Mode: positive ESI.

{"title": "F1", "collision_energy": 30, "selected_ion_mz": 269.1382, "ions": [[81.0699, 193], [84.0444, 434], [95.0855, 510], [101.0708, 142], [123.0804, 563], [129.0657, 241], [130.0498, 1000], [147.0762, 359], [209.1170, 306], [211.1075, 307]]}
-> Ion formula probably C14H21O5+. The call may need more than this one scan.

{"title": "F2", "collision_energy": 30, "selected_ion_mz": 257.1492, "ions": [[83.0856, 189, "C6H11+"], [84.0444, 314, "C4H6NO+"], [111.0804, 202, "C7H11O+"], [129.0658, 235, "C5H9N2O2+"], [130.0498, 1000, "C5H8NO3+"], [147.0764, 330, "C5H11N2O3+"], [197.0709, 166], [215.0813, 694], [243.0763, 165], [257.1494, 984, "C12H21N2O4+ precursor"]]}
-> Ion C12H21N2O4+, likely [M+H]+ of C12H20N2O4; structure open. Likely class: Carboxylic acids and derivatives.
Chance of each structure for C12H20N2O4 [M+H]+: N(2)-[(2E)-3-methylhex-2-enoyl]-glutamine, CCCC(C)=CC(=O)NC(CCC(N)=O)C(=O)O: 17% | 5-amino-2-(hept-2-enoylamino)-5-oxopentanoic acid, CCCCC=CC(=O)NC(CCC(N)=O)C(=O)O (in silico): 6% | none of these: 77%

{"title": "F3", "collision_energy": 30, "selected_ion_mz": 177.1021, "ions": [[80.0496, 205, "C5H6N+ (C5H7NO lost)"], [98.0601, 81, "C5H8NO+ (C5H5N lost)"], [117.0335, 21, "C8H5O+ (C2H8N2 lost)"], [135.0916, 42, "C8H11N2+ (C2H2O lost)"], [141.0699, 39], [142.0777, 155], [145.0284, 34], [146.0600, 22, "C9H8NO+ (CH5N lost)"], [169.0761, 18], [177.1021, 1000, "C10H13N2O+ precursor"]]}
-> Tentatively cotinine, CN1C(=O)CCC1c1cccnc1 (C10H12N2O, [M+H]+). Likely class: Pyridines and derivatives.
Chance of each structure for C10H12N2O [M+H]+: cotinine, CN1C(=O)CCC1c1cccnc1: 53% | none of these: 47%

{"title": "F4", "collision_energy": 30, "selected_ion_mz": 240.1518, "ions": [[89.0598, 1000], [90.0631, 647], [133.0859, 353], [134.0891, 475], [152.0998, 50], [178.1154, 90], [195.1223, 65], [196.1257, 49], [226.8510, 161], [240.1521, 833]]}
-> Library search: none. No formula scored well.

{"title": "F5", "collision_energy": 30, "selected_ion_mz": 371.0428, "ions": [[89.0598, 213, "C4H9O2+"], [123.0440, 296, "C7H7O2+"], [133.0859, 137], [139.0389, 1000, "C7H7O3+"], [147.0440, 227, "C9H7O2+"], [165.0546, 83, "C9H9O3+"], [203.0008, 97, "C7H7O5S+"], [207.0651, 60, "C11H11O4+"], [291.0863, 142, "C15H15O6+ (SO3 lost)"], [371.0431, 490, "C15H15O9S+ precursor"]]}
-> Ion C15H15O9S+, likely [M+H]+ of C15H14O9S; structure open. Likely class: Flavonoids.
Chance of each structure for C15H14O9S [M+H]+: Catechin 3'-sulfate, O=S(=O)(O)Oc1cc(C2Oc3cc(O)cc(O)c3CC2O)ccc1O: 6% | Catechin 4'-sulfate, O=S(=O)(O)Oc1ccc(C2Oc3cc(O)cc(O)c3CC2O)cc1O: 4% | none of these: 90%

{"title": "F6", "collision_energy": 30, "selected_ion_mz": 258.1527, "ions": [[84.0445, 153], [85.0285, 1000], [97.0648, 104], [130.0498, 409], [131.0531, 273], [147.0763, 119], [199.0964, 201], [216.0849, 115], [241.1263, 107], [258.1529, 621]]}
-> Composition C12H21N2O4+; not identified further. Likely class: Carboxylic acids and derivatives. The selected precursor is its M+1 isotope peak.

{"title": "F7", "collision_energy": 30, "selected_ion_mz": 248.1028, "ions": [[83.0604, 226, "C4H7N2+"], [84.0444, 562, "C4H6NO+"], [84.0638, 97], [91.0542, 187, "C7H7+"], [102.0549, 223, "C4H8NO2+"], [104.0494, 127, "C7H6N+"], [130.0498, 1000, "C5H8NO3+"], [206.1198, 138], [230.1196, 461], [248.1031, 274, "C12H14N3O3+ precursor"]]}
-> Ion C12H14N3O3+, likely [M+H]+ of C12H13N3O3; structure open.

{"title": "F8", "collision_energy": 30, "selected_ion_mz": 344.2277, "ions": [[60.0809, 112], [81.0700, 134, "C6H9+"], [85.0285, 684, "C4H5O2+"], [89.0597, 761, "C4H9O2+ (piece *CCOCCO)"], [95.0856, 159, "C7H11+"], [119.0855, 112, "C9H11+"], [123.1168, 125, "C9H15+"], [133.0859, 377, "C6H13O3+ (piece *CCOCCOCCO)"], [327.2013, 1000, "C14H31O8+ (NH3 lost)"], [344.2277, 106, "C14H34NO8+ precursor"]]}
-> [M+NH4]+ of C14H30O8, probably heptaethylene glycol, OCCOCCOCCOCCOCCOCCOCCO. Likely class: Organooxygen compounds.
Chance of each structure for C14H30O8 [M+NH4]+: heptaethylene glycol, OCCOCCOCCOCCOCCOCCOCCO: 79% | none of these: 21%

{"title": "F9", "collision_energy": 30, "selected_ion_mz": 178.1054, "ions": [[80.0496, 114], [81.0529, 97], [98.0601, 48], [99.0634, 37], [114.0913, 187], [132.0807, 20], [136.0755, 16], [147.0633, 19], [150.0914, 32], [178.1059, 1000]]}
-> Composition C10H13N2O+; not identified further. The selected precursor is its M+1 isotope peak.

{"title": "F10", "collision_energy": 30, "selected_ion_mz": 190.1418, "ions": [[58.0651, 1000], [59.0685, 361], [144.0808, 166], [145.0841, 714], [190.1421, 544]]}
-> Ion C12H17N2+, likely [M+H]+ of C12H16N2; structure open. The selected precursor is its M+1 isotope peak.

{"title": "F11", "collision_energy": 30, "selected_ion_mz": 305.1018, "ions": [[85.0285, 265, "C4H5O2+"], [86.0318, 99], [130.0650, 47], [131.0683, 45], [137.0597, 611, "C8H9O2+"], [139.0389, 1000, "C7H7O3+"], [147.0440, 176, "C9H7O2+"], [179.0703, 100, "C10H11O3+"], [180.1019, 266], [305.1017, 261, "C16H17O6+ precursor"]]}
-> Tentatively Symplocosidin, COc1cc(C2Oc3cc(O)cc(O)c3CC2O)ccc1O (C16H16O6, [M+H]+). Likely class: Flavonoids.
Chance of each structure for C16H16O6 [M+H]+: Symplocosidin, COc1cc(C2Oc3cc(O)cc(O)c3CC2O)ccc1O: 54% | 4'-O-Methylcatechin, COc1ccc(C2Oc3cc(O)cc(O)c3CC2O)cc1O: 10% | none of these: 36%

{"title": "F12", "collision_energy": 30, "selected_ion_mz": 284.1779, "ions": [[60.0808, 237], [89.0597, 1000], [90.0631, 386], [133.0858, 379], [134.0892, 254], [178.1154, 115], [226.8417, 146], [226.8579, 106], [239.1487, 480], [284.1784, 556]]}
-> Tentatively Hexaethylene glycol, OCCOCCOCCOCCOCCOCCO (C12H26O7, [M+H]+). The selected precursor is its M+1 isotope peak.

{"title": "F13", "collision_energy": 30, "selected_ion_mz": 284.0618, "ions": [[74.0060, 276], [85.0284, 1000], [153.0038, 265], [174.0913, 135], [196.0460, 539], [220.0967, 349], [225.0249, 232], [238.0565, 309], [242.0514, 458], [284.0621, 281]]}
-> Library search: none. Tentative formulas, best first: C9H18NO5S2+, score 0.12. Precursor loses C2H2O to 242.0514, CH2O2 to 238.0565.

{"title": "F14", "collision_energy": 30, "selected_ion_mz": 196.0966, "ions": [[74.0060, 137], [110.0600, 77, "C6H8NO+ (C4H6O2 lost)"], [121.0283, 29, "C7H5O2+ (C3H9NO lost)"], [121.0477, 55], [136.0758, 34, "C8H10NO+ (C2H4O2 lost)"], [150.0914, 110, "C9H12NO+ (CH2O2 lost)"], [168.1018, 32, "C9H14NO2+ (CO lost)"], [178.0864, 121, "C10H12NO2+ (H2O lost)"], [178.1227, 46], [196.0969, 1000, "C10H14NO3+ precursor"]]}
-> Composition C10H14NO3+; not identified further.
Chance of each structure for C10H15NO4 [M+H-H2O]+: 4-[[5-(hydroxymethyl)furan-2-yl]methylamino]butanoic acid, O=C(O)CCCNCc1ccc(CO)o1: 16% | none of these: 84%

{"title": "F15", "collision_energy": 30, "selected_ion_mz": 236.0834, "ions": [[137.0153, 40, "C8H6Cl+ (C5H9NO lost)"], [141.0700, 74, "C11H9+ (C2H6ClNO lost)"], [142.0778, 297, "C11H10+•"], [152.0263, 89, "C8H7ClN+ (C5H8O lost)"], [169.0649, 42], [170.0727, 120, "C9H13ClN+ (C4H2O lost)"], [177.0466, 466, "C11H10Cl+ (C2H5NO lost)"], [205.0415, 572, "C12H10ClO+ (CH5N lost)"], [218.0731, 158, "C13H13ClN+ (H2O lost)"], [236.0837, 1000, "C13H15ClNO+ precursor"]]}
-> Tentatively 6-(2-chlorophenyl)-6-(methylamino)cyclohex-2-en-1-one, CNC1(c2ccccc2Cl)CCC=CC1=O (C13H14ClNO, [M+H]+). Likely class: Benzene and substituted derivatives.
Chance of each structure for C13H14ClNO [M+H]+: 6-(2-chlorophenyl)-6-(methylamino)cyclohex-2-en-1-one, CNC1(c2ccccc2Cl)CCC=CC1=O: 52% | none of these: 48%

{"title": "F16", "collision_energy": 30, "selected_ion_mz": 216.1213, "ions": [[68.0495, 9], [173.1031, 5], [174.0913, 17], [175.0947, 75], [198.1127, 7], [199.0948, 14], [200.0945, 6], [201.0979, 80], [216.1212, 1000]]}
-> Composition C13H15N2O+; not identified further. The selected precursor is its M+1 isotope peak.

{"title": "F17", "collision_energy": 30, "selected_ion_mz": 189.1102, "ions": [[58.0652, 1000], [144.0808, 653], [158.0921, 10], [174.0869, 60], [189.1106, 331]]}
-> Composition C12H14NO+; not identified further. Likely class: Indoles and derivatives. The selected precursor is its M+1 isotope peak.

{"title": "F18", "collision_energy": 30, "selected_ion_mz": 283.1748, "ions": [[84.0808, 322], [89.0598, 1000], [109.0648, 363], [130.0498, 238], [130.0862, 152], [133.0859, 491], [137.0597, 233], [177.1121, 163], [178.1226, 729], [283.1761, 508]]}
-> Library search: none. No formula scored well. Small ions: 133.0859 C6H13O3+, 130.0862 C6H12NO2+, 130.0498 C5H8NO3+, 89.0598 C4H9O2+, 84.0808 C5H10N+. Possible markers: 133.0859 (polyethylene glycol unit), 89.0598 (polyethylene glycol unit), 84.0808 (lysine or pipecolate immonium).

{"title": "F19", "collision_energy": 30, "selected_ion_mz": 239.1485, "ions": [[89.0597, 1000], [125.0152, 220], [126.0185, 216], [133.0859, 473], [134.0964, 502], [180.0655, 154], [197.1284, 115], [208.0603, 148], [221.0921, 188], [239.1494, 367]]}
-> Composition C10H23O6+; not identified further. This scan alone may not settle the call.

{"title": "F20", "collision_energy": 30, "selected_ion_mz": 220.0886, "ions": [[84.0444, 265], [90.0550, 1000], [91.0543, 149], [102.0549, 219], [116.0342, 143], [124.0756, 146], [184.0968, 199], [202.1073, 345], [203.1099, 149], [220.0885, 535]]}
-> Composition C13H15ClN+; not identified further. This ion alone may not settle the call. Much of the strong signal is not assigned to this ion.

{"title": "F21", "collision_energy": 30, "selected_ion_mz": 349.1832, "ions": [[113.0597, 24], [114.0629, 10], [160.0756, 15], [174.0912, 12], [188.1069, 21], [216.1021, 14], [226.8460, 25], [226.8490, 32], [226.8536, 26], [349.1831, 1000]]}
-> Composition C14H30NaO8+; not identified further. This ion alone may not settle the call.

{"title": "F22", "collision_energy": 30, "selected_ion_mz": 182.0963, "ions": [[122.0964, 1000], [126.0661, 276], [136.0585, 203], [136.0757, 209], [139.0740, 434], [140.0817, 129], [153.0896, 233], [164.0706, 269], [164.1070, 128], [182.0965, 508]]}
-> Ion formula probably C13H12N+. This ion alone may not settle the call.

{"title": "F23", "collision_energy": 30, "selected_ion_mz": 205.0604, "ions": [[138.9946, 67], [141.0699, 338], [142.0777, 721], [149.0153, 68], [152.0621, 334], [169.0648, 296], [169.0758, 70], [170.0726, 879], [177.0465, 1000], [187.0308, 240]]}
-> Ion formula probably C12H11ClN+. The selected precursor is its M+1 isotope peak.

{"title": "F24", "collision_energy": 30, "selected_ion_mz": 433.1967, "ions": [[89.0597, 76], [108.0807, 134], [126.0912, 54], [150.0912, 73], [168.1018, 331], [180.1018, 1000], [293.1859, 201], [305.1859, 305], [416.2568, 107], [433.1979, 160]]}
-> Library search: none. Tentative formulas, best first: C22H29N2O7+, score 0.53. The first would be C22H28N2O7 as [M+H]+. If C22H29N2O7+: peaks explained: 305.1859 C17H25N2O3+, 293.1859 C16H25N2O3+, 180.1018 C10H14NO2+, 168.1018 C9H14NO2+, 150.0912 C9H12NO+, 126.0912 C7H12NO+, 108.0807 C7H10N+, 89.0597 C4H9O2+.

{"title": "F25", "collision_energy": 30, "selected_ion_mz": 319.1265, "ions": [[60.0809, 61, "C3H10N+"], [85.0285, 736, "C4H5O2+"], [130.0650, 503, "C9H8N+"], [144.1019, 26], [176.0705, 131, "C10H10NO2+"], [231.1101, 68, "C11H16N2NaO2+ (C3H4O3 lost)"], [260.0916, 74, "C14H14NO4+ (H6NNaO lost)"], [277.1168, 21], [301.1161, 68, "C14H18N2NaO4+ (H2O lost)"], [319.1268, 1000, "C14H20N2NaO5+ precursor"]]}
-> Ion C14H20N2NaO5+, likely [M+Na]+ of C14H20N2O5; structure open. This ion alone may not settle the call.

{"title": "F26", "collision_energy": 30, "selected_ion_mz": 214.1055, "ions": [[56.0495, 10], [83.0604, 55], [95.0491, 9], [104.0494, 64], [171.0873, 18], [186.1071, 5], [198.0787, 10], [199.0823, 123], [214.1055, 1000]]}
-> Composition C13H13N2O+; not identified further. The selected precursor is its M+1 isotope peak.

{"title": "F27", "collision_energy": 30, "selected_ion_mz": 125.1072, "ions": [[55.0179, 15], [55.0543, 13, "C4H7+ (C3H6N2 lost)"], [69.0335, 24], [79.0543, 14, "C6H7+ (CH6N2 lost)"], [82.0652, 24, "C5H8N+ (C2H5N lost)"], [83.0604, 14, "C4H7N2+ (C3H6 lost)"], [89.0387, 16], [97.0760, 20, "C5H9N2+ (C2H4 lost)"], [107.0604, 12], [125.1072, 1000, "C7H13N2+ precursor"]]}
-> Composition C7H13N2+; not identified further. May be an in-source fragment.

{"title": "F28", "collision_energy": 30, "selected_ion_mz": 305.1571, "ions": [[85.0285, 253, "C4H5O2+"], [86.0318, 92], [137.0597, 481, "C8H9O2+"], [138.0913, 82], [139.0389, 759, "C7H7O3+"], [147.0440, 137], [166.0862, 94], [179.0702, 73], [180.1018, 630], [305.1572, 1000, "C12H26NaO7+ precursor"]]}
-> Tentatively Hexaethylene glycol, OCCOCCOCCOCCOCCOCCO (C12H26O7, [M+Na]+). This ion alone may not settle the call.

{"title": "F29", "collision_energy": 30, "selected_ion_mz": 168.1131, "ions": [[81.0336, 99, "C5H5O+ (C3H9N3 lost)"], [84.0809, 18, "C5H10N+ (C3H4N2O lost)"], [98.0965, 111, "C6H12N+ (C2H2N2O lost)"], [114.0662, 87, "C4H8N3O+ (C4H6 lost)"], [138.0660, 17, "C6H8N3O+ (C2H6 lost)"], [140.0820, 22, "C6H10N3O+ (C2H4 lost)"], [140.1182, 21, "C7H14N3+ (CO lost)"], [150.0913, 15], [153.0897, 124, "C7H11N3O+•"], [168.1130, 1000, "C8H14N3O+ precursor"]]}
-> Ion formula probably C8H14N3O+.

{"title": "F30", "collision_energy": 30, "selected_ion_mz": 126.0912, "ions": [[69.0335, 24, "C4H5O+ (C3H7N lost)"], [70.0652, 14, "C4H8N+ (C3H4O lost)"], [84.0445, 6], [84.9598, 14], [98.0601, 209, "C5H8NO+ (C2H4 lost)"], [98.0964, 8], [108.0444, 30], [109.0648, 5], [126.0913, 1000, "C7H12NO+ precursor"]]}
-> Ion formula probably C7H12NO+. May be an in-source fragment.
